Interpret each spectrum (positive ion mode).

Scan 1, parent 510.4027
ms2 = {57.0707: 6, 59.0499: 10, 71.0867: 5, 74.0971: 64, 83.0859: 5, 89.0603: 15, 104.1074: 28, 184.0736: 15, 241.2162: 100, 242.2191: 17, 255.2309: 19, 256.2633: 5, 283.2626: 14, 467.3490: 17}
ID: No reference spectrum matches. Formula: undetermined. Low-mass fragments fit 104.1074 C5H14NO+, 89.0603 C4H9O2+, 74.0971 C4H12N+, 59.0499 C3H7O+, 57.0707 C4H9+. Often a marker: 104.1074 (choline), 89.0603 (polyethylene glycol unit); isomers are possible. RT 1153 s.

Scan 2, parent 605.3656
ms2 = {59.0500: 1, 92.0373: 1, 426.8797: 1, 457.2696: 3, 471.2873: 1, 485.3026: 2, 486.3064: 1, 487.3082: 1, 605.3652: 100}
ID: Ion formula probably C29H58KO10+. Another ion of the same compound would help confirm this. RT 1080 s.

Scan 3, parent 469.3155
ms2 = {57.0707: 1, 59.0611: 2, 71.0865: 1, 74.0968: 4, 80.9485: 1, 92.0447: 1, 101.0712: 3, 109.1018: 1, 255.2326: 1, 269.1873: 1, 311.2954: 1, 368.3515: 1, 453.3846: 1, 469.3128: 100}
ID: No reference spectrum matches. Formula: undetermined. Low-mass fragments fit 109.1018 C8H13+, 101.0712 C4H9N2O+, 74.0968 C4H12N+, 71.0865 C5H11+, 59.0611 C2H7N2+, 57.0707 C4H9+. RT 1148 s.

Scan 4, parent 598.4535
ms2 = {89.0603: (12, "C4H9O2+"), 133.0860: 4, 171.1379: (6, "C10H19O2+"), 172.1413: 3, 255.2317: (100, "C16H31O2+"), 256.2349: 20, 257.2378: 2}
ID: Likely CCCCCCCCCCCCCC(=O)OCCOCCOCCOCCOCCOCCOCCOCCO or a close isomer (C30H60O10, [M+NH4]+). Likely class: Fatty Acyls. Confidence 0.74. RT 1115 s.
Structure candidates for C30H60O10 [M+NH4]+, most likely first: CCCCCCCCCCCCCC(=O)OCCOCCOCCOCCOCCOCCOCCOCCO, p=0.74; something else, p=0.26

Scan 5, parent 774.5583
ms2 = {57.0708: 4, 71.0863: (5, "C5H11+"), 75.0448: 2, 85.1018: 3, 87.0447: 4, 89.0603: (22, "C4H9O2+"), 97.0290: (5, "C5H5O2+"), 115.0394: 2, 133.0861: 7, 255.2318: (100, "C16H31O2+"), 256.2351: 18}
ID: Likely CCCCCCCCCCCCCC(=O)OCCOCCOCCOCCOCCOCCOCCOCCOCCOCCOCCOCCO or a close isomer (C38H76O14, [M+NH4]+). Confidence 0.70. RT 1100 s.
Structure candidates for C38H76O14 [M+NH4]+, most likely first: CCCCCCCCCCCCCC(=O)OCCOCCOCCOCCOCCOCCOCCOCCOCCOCCOCCOCCO, p=0.70; something else, p=0.30

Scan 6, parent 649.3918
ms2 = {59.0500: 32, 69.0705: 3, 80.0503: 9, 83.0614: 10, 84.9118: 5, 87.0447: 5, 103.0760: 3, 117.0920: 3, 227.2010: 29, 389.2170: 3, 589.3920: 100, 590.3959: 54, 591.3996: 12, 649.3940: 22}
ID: Ion formula probably C31H62KO11+. Another ion of the same compound would help confirm this. RT 1079 s.

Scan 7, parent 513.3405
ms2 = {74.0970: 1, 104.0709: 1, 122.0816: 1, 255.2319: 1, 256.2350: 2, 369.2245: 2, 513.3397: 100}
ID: The ion is C26H50NaO8+. Another ion of the same compound would help confirm this. RT 1134 s.

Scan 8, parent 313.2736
ms2 = {57.0344: (26, "C3H5O+"), 57.0708: (99, "C4H9+"), 67.0550: (22, "C5H7+"), 69.0707: (46, "C5H9+"), 71.0863: (90, "C5H11+"), 72.0452: 100, 81.0706: (38, "C6H9+"), 83.0862: (55, "C6H11+"), 85.1019: (54, "C6H13+"), 95.0861: (52, "C7H11+"), 97.1017: (41, "C7H13+"), 109.1016: (26, "C8H13+"), 114.0917: 27, 311.3136: 95}
ID: The ion is C19H37O3+. Confidence 0.99. RT 1149 s.

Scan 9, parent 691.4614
ms2 = {463.2512: (2, "C20H40NaO10+"), 464.2536: 1, 691.4595: (100, "C34H68NaO12+ (precursor)")}
ID: [M+Na]+ of C34H68O12; a weak lead is CCCCCCCCCCCCCC(=O)OCCOCCOCCOCCOCCOCCOCCOCCOCCOCCO or something close to it. Likely class: Fatty Acyls. Another ion of the same compound would help confirm this. Confidence 0.57. RT 1108 s.

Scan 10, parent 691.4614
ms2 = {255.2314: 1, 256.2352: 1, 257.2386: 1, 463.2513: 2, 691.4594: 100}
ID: The ion is C34H68NaO12+. Another ion of the same compound would help confirm this. RT 1107 s.

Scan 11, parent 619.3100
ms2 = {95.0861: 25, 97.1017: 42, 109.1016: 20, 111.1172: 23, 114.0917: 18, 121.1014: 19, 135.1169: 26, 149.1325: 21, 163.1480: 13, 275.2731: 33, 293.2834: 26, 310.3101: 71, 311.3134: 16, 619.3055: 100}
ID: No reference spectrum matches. Formula: undetermined. Low-mass fragments fit 163.1480 C12H19+, 149.1325 C11H17+, 135.1169 C10H15+, 121.1014 C9H13+, 111.1172 C8H15+, 109.1016 C8H13+, 97.1017 C7H13+, 95.0861 C7H11+. RT 1134 s.

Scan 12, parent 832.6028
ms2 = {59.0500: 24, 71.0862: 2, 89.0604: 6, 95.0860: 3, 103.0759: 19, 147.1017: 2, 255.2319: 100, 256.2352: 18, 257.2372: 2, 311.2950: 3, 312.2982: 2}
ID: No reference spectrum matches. Formula: undetermined. Low-mass fragments fit 103.0759 C5H11O2+, 89.0604 C4H9O2+, 59.0500 C3H7O+. RT 1161 s.

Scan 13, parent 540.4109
ms2 = {59.0500: (11, "C3H7O+"), 103.0758: (10, "C5H11O2+"), 227.2005: (100, "C14H27O2+"), 228.2037: 16}
ID: [M+NH4]+ of C27H54O9; a weak lead is CCCCCCCCCCCC(=O)OCCOCCOCCOCCOCCOCCOCCOC or something close to it. Likely class: Fatty Acyls. Confidence 0.50. RT 1082 s.
Structure candidates for C27H54O9 [M+NH4]+, most likely first: CCCCCCCCCCCC(=O)OCCOCCOCCOCCOCCOCCOCCOC, p=0.50; something else, p=0.50

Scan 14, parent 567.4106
ms2 = {59.0500: (11, "C3H7O+"), 103.0759: (9, "C5H11O2+"), 227.2006: (100, "C14H27O2+"), 228.2039: 17, 284.2947: 21, 285.2980: 4}
ID: [M+H]+ of C29H58O10; a weak lead is CCCCCCCCCCCC(=O)OCCOCCOCCOCCOCCOCCOCCOCCOC or something close to it. Confidence 0.69. RT 1077 s.
Structure candidates for C29H58O10 [M+H]+, most likely first: CCCCCCCCCCCC(=O)OCCOCCOCCOCCOCCOCCOCCOCCOC, p=0.69; something else, p=0.31

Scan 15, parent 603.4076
ms2 = {375.1987: (2, "C16H32NaO8+"), 376.2025: 1, 603.4077: (100, "C30H60NaO10+ (precursor)")}
ID: [M+Na]+ of C30H60O10; a weak lead is CCCCCCCCCCCCCC(=O)OCCOCCOCCOCCOCCOCCOCCOCCO or something close to it. Another ion of the same compound would help confirm this. Confidence 0.62. RT 1118 s.

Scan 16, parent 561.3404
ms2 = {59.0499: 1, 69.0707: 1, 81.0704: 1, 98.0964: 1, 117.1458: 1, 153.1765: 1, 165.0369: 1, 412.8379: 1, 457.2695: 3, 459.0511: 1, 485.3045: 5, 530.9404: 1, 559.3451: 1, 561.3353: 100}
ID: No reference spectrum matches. Formula: undetermined. Low-mass fragments fit 98.0964 C6H12N+, 81.0704 C6H9+, 69.0707 C5H9+, 59.0499 C3H7O+. RT 1085 s.

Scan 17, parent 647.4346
ms2 = {419.2247: (2, "C18H36NaO9+"), 420.2284: 1, 647.4336: (100, "C32H64NaO11+ (precursor)")}
ID: Ion formula probably C32H64NaO11+. Confidence 0.54. RT 1112 s.

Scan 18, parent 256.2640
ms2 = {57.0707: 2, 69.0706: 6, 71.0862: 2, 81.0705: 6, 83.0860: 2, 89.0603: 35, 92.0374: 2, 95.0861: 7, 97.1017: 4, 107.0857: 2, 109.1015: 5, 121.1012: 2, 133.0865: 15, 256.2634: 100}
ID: The ion is C16H34NO+. A better scan would help confirm this. RT 1143 s.

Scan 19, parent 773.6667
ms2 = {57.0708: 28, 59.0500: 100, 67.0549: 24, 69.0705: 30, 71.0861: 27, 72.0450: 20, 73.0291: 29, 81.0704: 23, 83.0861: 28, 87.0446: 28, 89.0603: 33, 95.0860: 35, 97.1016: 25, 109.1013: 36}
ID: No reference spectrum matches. Formula: undetermined. Low-mass fragments fit 109.1013 C8H13+, 97.1016 C7H13+, 95.0860 C7H11+, 89.0603 C4H9O2+, 87.0446 C4H7O2+, 83.0861 C6H11+, 81.0704 C6H9+, 73.0291 C3H5O2+, 72.0450 C3H6NO+, 71.0861 C5H11+, 69.0705 C5H9+, 67.0549 C5H7+, 59.0500 C3H7O+, 57.0708 C4H9+. Often a marker: 89.0603 (polyethylene glycol unit); isomers are possible. RT 1152 s.

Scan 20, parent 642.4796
ms2 = {89.0603: (16, "C4H9O2+"), 133.0861: 5, 255.2318: (100, "C16H31O2+"), 256.2349: 20, 257.2377: 2}
ID: [M+NH4]+ of C32H64O11; a weak lead is CCCCCCCCCCCCCC(=O)OCCOCCOCCOCCOCCOCCOCCOCCOCCO or something close to it. Likely class: Fatty Acyls. Confidence 0.69. RT 1111 s.
Structure candidates for C32H64O11 [M+NH4]+, most likely first: CCCCCCCCCCCCCC(=O)OCCOCCOCCOCCOCCOCCOCCOCCOCCO, p=0.69; something else, p=0.31

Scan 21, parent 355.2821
ms2 = {57.0707: (7, "C4H9+"), 59.0500: (9, "C3H7O+"), 69.0707: (8, "C5H9+"), 71.0864: (6, "C5H11+"), 81.0706: (5, "C6H9+"), 83.0862: (8, "C6H11+"), 84.0896: 5, 87.0445: (6, "C4H7O2+"), 89.0603: 5, 95.0861: (5, "C7H11+"), 97.1016: (6, "C7H13+"), 103.0758: (40, "C5H11O2+"), 310.3100: 11, 355.2815: (100, "C19H40NaO4+ (precursor)")}
ID: Ion formula probably C19H40NaO4+. Another ion of the same compound would help confirm this. Confidence 0.60. RT 1139 s.

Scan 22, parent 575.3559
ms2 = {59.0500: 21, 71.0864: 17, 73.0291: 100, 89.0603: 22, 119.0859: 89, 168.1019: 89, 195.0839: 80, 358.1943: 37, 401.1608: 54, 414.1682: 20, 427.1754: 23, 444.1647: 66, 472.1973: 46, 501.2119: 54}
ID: Ion formula probably C28H56KO9+. Another ion of the same compound would help confirm this. RT 1123 s.

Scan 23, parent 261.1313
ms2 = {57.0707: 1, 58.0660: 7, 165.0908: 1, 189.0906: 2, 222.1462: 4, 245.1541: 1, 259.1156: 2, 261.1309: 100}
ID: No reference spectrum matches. Formula: undetermined. Low-mass fragments fit 58.0660 C3H8N+, 57.0707 C4H9+. RT 1141 s.

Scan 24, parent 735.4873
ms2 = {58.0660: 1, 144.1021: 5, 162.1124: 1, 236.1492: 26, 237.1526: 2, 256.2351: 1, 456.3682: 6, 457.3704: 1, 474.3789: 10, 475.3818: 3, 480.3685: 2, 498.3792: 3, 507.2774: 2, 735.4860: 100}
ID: The ion is C36H72NaO13+. Another ion of the same compound would help confirm this. RT 1103 s.

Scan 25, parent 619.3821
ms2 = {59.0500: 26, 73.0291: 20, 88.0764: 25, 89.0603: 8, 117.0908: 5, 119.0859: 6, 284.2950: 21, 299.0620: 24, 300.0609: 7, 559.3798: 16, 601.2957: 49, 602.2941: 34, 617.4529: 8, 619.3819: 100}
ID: Ion formula probably C30H60KO10+. Another ion of the same compound would help confirm this. RT 1120 s.

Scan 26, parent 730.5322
ms2 = {89.0603: (19, "C4H9O2+"), 133.0861: 6, 255.2318: (100, "C16H31O2+"), 256.2350: 18}
ID: Likely CCCCCCCCCCCCCC(=O)OCCOCCOCCOCCOCCOCCOCCOCCOCCOCCOCCO or a close isomer (C36H72O13, [M+NH4]+). Likely class: Fatty Acyls. Confidence 0.74. RT 1104 s.
Structure candidates for C36H72O13 [M+NH4]+, most likely first: CCCCCCCCCCCCCC(=O)OCCOCCOCCOCCOCCOCCOCCOCCOCCOCCOCCO, p=0.74; something else, p=0.26

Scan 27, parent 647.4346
ms2 = {419.2245: (2, "C18H36NaO9+"), 420.2274: 1, 647.4339: (100, "C32H64NaO11+ (precursor)")}
ID: Ion formula probably C32H64NaO11+. Confidence 0.54. RT 1113 s.

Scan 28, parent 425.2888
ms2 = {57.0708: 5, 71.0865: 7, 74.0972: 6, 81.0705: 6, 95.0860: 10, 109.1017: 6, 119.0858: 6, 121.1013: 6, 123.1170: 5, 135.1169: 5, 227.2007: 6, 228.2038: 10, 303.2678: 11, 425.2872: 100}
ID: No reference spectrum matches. Formula: undetermined. Low-mass fragments fit 135.1169 C10H15+, 123.1170 C9H15+, 121.1013 C9H13+, 119.0858 C9H11+, 109.1017 C8H13+, 95.0860 C7H11+, 81.0705 C6H9+, 74.0972 C4H12N+, 71.0865 C5H11+, 57.0708 C4H9+. RT 1147 s.

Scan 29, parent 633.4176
ms2 = {69.0455: 1, 90.0555: 1, 227.2001: 1, 433.2402: (3, "C19H38NaO9+"), 434.2453: 1, 633.4177: (100, "C31H62NaO11+ (precursor)")}
ID: [M+Na]+ of C31H62O11; a weak lead is CCCCCCCCCCCC(=O)OCCOCCOCCOCCOCCOCCOCCOCCOCCOC or something close to it. Another ion of the same compound would help confirm this. Confidence 0.59. RT 1078 s.

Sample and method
Sample origin: Theonella swinhoei
Mass spectrometer: Q Exactive
Strain: yellow chemotype
Dataset: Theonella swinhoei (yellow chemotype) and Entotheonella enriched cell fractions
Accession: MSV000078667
